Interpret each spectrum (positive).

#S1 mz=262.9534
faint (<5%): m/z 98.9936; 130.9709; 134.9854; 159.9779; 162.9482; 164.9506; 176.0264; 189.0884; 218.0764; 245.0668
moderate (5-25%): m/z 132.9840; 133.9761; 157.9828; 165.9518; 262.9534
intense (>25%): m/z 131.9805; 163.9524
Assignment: Reads as inorganic or metal-containing ion. RT 207 s.

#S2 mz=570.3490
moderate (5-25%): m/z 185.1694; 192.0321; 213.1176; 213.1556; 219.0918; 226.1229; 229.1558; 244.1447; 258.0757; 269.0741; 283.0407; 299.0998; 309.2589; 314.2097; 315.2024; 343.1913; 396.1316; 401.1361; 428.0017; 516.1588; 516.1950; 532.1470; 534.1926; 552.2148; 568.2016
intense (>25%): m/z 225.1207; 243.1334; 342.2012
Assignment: Tentative composition C26H52NO12+. Another ion of the same compound would help confirm this. RT 231 s.

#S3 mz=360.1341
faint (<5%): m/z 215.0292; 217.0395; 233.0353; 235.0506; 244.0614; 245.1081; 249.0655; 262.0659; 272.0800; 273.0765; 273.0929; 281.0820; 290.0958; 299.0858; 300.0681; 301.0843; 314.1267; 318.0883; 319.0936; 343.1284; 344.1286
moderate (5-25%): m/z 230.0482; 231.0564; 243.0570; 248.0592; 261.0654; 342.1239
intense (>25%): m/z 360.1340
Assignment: [M+H]+ of C18H18FN3O4; a weak lead is O=CN1CCN(c2cc3c(cc2F)c(=O)c(C(=O)O)cn3C2CC2)CC1 or something close to it. RT 235 s.
Assigned peaks: m/z 217.0395 C11H6FN2O2+ loss of C7H13NO2 | m/z 233.0353 C11H6FN2O3+ loss of C7H13NO | m/z 235.0506 C11H8FN2O3+ loss of C7H11NO | m/z 281.0820 C17H13O4+ loss of CH6FN3 | m/z 290.0958 C14H13FN3O3+ loss of C4H6O | m/z 300.0681 C16H11FNO4+ loss of C2H8N2 | m/z 301.0843 C17H14FO4+ loss of CH5N3 | m/z 318.0883 C15H13FN3O4+ loss of C3H6 | m/z 342.1239 C18H17FN3O3+ loss of H2O | m/z 360.1340 C18H19FN3O4+ (precursor)
Ranked candidates for C18H18FN3O4 [M+H]+: O=CN1CCN(c2cc3c(cc2F)c(=O)c(C(=O)O)cn3C2CC2)CC1, p=0.27 | CN1CCN(c2cc3c(cc2F)c(=O)c(C(=O)O)cn3C2CC2)CC1=O, p=0.24 | O=C1CCN(c2cc3c(cc2F)c(=O)c(C(=O)O)cn3C2CC2)CCN1, p=0.09 | not listed, p=0.40

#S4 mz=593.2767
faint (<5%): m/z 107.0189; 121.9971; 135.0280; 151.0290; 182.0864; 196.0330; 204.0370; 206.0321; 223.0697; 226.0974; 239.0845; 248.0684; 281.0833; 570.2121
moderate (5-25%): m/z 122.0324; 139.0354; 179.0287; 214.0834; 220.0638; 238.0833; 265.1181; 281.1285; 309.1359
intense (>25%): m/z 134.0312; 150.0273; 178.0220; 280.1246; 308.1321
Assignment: Tentative composition C29H46NaO9S+. Another ion of the same compound would help confirm this. RT 224 s.
Assigned peaks: m/z 135.0280 C4H7O5+ | m/z 139.0354 C5H8NaO3+ | m/z 265.1181 C16H18NaO2+

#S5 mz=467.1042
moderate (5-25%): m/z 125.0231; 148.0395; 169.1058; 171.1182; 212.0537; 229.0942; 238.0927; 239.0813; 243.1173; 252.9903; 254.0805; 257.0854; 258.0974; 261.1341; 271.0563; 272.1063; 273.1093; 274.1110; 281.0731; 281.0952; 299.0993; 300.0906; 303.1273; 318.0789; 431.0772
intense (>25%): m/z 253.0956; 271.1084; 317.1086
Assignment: Candidate ion formulas, none certain: C19H23N4O6S2+ 0.08. RT 194 s.

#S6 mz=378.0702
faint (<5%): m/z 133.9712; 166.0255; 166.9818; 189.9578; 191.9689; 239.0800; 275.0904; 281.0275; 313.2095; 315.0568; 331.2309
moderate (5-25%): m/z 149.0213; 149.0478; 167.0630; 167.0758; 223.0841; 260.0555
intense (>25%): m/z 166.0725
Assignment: No confident match or formula. RT 31 s.

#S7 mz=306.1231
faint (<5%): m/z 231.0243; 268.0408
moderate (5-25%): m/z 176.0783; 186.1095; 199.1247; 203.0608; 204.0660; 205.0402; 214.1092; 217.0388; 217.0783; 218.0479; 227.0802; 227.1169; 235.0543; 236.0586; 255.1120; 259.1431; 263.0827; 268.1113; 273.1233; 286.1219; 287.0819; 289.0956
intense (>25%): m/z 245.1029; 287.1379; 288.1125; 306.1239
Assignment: Tentative composition C15H17FN3O3+. Likely class: Quinolines and derivatives. RT 164 s.
Assigned peaks: m/z 204.0660 C11H10NO3+ loss of C4H7FN2 | m/z 205.0402 C10H6FN2O2+ loss of C5H11NO | m/z 217.0388 C11H6FN2O2+ loss of C4H11NO | m/z 217.0783 C12H10FN2O+ loss of C3H7NO2 | m/z 263.0827 C13H12FN2O3+ loss of C2H5N | m/z 268.1113 C12H15FN3O3+ loss of C3H2 | m/z 273.1233 C15H17N2O3+ loss of FN | m/z 288.1125 C15H15FN3O2+ loss of H2O | m/z 289.0956 C15H14FN2O3+ loss of NH3 | m/z 306.1239 C15H17FN3O3+ (precursor)

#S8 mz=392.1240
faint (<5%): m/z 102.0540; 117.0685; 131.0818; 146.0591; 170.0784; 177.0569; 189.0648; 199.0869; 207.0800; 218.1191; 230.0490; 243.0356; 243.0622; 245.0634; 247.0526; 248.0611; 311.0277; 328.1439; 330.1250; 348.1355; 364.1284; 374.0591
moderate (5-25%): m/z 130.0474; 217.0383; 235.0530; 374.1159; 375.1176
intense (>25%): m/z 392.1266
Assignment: Precursor loses H2O to 374.1159, CO2 to 348.1355. Small ions: 102.0540 C4H8NO2+. RT 211 s.

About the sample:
Source given for the study: animalia
MS platform: maXis
Preparation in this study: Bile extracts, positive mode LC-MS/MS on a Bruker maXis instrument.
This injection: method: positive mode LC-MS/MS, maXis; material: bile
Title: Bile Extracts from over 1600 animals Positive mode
Tags: Bile Acids, Animals, Bile Salts
MassIVE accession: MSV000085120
